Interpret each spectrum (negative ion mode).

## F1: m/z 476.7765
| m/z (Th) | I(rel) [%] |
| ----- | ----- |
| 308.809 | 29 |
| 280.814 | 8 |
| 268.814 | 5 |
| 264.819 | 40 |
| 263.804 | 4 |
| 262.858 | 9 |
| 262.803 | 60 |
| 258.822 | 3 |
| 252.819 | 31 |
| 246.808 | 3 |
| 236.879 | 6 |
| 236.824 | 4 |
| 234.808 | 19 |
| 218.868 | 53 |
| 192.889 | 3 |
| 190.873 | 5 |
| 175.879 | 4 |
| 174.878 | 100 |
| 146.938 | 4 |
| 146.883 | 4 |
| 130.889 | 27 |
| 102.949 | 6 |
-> Reads as inorganic or metal-containing ion. Energy setting: 50.

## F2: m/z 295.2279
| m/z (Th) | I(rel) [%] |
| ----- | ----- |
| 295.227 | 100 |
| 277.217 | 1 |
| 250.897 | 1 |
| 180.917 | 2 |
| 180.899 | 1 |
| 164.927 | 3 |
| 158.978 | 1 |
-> C18H31O3-; most likely C18H32O3 as [M-H]-. No structure assigned. Energy setting: 10.

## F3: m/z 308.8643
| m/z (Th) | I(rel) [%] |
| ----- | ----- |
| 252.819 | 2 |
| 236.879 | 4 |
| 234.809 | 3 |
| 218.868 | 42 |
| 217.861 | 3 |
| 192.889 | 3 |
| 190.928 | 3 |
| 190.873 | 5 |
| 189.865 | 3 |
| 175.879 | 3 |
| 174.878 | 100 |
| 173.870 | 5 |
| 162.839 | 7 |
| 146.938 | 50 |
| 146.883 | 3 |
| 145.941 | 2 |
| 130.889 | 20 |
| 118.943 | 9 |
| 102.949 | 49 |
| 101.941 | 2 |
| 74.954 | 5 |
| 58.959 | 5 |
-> Reads as inorganic or metal-containing ion. Energy setting: 30.

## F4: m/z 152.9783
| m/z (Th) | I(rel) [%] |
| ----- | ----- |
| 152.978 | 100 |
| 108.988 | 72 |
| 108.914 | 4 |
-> Reads as inorganic or metal-containing ion. A better scan would help confirm this. Energy setting: 10.

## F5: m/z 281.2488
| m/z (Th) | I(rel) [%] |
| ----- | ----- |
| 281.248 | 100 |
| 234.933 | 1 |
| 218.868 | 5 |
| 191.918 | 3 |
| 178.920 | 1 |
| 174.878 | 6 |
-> Best ion formula, uncertain: C18H33O2-. Energy setting: 20.

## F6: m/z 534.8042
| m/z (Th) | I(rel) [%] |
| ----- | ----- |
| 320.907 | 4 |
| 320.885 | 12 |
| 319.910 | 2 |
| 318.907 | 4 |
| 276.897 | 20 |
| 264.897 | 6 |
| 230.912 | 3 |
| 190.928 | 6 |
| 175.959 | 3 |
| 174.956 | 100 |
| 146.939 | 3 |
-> Reads as inorganic or metal-containing ion. Energy setting: 25.

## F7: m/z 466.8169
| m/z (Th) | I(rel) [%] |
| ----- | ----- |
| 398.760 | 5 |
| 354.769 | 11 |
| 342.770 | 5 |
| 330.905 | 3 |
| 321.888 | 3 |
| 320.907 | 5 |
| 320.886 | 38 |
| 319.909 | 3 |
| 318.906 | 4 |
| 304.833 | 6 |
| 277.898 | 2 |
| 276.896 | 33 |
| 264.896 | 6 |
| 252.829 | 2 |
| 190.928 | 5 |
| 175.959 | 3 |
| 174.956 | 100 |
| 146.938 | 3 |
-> Reads as inorganic or metal-containing ion. Energy setting: 20.

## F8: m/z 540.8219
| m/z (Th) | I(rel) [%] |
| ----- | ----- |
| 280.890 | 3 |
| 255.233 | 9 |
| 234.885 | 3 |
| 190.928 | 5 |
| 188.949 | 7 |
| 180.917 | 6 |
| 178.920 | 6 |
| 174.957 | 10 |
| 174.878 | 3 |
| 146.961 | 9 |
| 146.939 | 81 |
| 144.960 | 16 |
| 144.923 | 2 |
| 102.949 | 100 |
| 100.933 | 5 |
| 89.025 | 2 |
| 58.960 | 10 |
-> Reads as inorganic or metal-containing ion. Energy setting: 50.

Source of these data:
Species named by the depositors: Homo sapiens
Data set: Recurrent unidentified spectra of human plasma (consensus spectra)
